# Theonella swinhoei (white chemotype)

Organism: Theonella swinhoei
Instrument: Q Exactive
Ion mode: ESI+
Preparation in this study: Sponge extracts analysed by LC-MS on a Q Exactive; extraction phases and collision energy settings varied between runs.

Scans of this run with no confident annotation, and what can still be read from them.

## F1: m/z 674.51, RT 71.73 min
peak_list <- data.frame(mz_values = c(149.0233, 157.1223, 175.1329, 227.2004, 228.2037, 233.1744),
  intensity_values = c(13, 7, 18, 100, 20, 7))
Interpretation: No confident formula. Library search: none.

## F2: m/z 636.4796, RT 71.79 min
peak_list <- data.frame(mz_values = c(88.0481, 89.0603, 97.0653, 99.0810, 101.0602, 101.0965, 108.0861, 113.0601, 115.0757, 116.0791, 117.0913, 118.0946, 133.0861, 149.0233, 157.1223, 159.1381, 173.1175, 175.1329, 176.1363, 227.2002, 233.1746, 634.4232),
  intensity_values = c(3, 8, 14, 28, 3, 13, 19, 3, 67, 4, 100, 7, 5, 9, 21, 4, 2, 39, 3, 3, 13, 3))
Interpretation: Small ions: 117.0913 C6H13O2+, 115.0757 C6H11O2+, 101.0965 C6H13O+, 99.0810 C6H11O+, 97.0653 C6H9O+, 89.0603 C4H9O2+. No confident formula. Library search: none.

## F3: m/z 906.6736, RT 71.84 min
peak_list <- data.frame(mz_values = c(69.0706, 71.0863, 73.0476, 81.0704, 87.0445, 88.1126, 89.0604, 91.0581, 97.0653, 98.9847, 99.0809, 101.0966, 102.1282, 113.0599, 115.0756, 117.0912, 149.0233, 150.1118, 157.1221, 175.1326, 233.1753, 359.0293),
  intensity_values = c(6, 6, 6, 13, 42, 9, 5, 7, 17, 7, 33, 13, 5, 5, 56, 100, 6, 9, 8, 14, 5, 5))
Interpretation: Small ions: 117.0912 C6H13O2+, 115.0756 C6H11O2+, 101.0966 C6H13O+, 99.0809 C6H11O+, 97.0653 C6H9O+, 88.1126 C5H14N+, 87.0445 C4H7O2+, 81.0704 C6H9+, 71.0863 C5H11+, 69.0706 C5H9+. No confident formula. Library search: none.

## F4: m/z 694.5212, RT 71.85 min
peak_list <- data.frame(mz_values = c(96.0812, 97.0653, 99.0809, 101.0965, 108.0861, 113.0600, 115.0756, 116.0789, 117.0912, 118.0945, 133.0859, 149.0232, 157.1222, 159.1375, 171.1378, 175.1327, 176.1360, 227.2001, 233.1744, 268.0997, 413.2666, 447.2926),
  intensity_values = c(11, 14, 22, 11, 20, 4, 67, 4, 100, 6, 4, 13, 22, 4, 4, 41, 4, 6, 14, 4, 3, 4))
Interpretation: Small ions: 117.0912 C6H13O2+, 115.0756 C6H11O2+, 101.0965 C6H13O+, 99.0809 C6H11O+, 97.0653 C6H9O+, 96.0812 C6H10N+. No confident formula. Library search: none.

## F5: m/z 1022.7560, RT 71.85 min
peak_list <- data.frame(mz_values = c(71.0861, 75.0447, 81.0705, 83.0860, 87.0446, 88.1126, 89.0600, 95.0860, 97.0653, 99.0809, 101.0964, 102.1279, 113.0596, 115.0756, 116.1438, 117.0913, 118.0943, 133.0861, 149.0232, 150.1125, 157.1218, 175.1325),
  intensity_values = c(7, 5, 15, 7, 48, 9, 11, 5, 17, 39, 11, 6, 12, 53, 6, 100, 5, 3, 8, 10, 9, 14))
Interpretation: Small ions: 117.0913 C6H13O2+, 116.1438 C7H18N+, 115.0756 C6H11O2+, 102.1279 C6H16N+, 101.0964 C6H13O+, 99.0809 C6H11O+, 97.0653 C6H9O+, 89.0600 C4H9O2+, 88.1126 C5H14N+, 87.0446 C4H7O2+, 83.0860 C6H11+, 81.0705 C6H9+, 71.0861 C5H11+. No confident formula. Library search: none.

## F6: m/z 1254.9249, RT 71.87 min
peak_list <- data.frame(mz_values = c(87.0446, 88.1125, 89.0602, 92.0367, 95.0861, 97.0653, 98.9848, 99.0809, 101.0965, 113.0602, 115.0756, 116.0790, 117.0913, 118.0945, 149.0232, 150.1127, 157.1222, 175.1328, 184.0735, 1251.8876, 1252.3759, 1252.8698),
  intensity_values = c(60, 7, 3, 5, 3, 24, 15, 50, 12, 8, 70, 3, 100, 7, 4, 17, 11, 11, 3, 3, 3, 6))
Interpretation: Small ions: 150.1127 C6H16NO3+, 117.0913 C6H13O2+, 115.0756 C6H11O2+, 113.0602 C6H9O2+, 101.0965 C6H13O+, 99.0809 C6H11O+, 97.0653 C6H9O+, 88.1125 C5H14N+, 87.0446 C4H7O2+. No confident formula. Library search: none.

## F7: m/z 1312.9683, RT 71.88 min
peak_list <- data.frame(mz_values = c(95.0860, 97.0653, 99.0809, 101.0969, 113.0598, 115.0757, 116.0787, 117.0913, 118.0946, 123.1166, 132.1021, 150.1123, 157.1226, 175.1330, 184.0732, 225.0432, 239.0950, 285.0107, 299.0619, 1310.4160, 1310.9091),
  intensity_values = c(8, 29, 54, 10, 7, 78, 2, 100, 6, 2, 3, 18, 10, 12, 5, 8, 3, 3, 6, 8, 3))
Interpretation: Likely siloxane background ion. A better scan would help confirm this. Confidence 0.93.

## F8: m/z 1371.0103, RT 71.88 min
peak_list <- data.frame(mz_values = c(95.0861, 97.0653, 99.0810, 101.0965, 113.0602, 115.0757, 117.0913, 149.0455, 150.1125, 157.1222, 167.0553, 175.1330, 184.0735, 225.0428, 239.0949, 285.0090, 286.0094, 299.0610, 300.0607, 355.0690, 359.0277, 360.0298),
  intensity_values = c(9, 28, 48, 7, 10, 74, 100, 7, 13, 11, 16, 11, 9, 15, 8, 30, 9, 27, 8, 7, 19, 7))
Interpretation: Likely siloxane background ion. A better scan would help confirm this. Confidence 0.93.
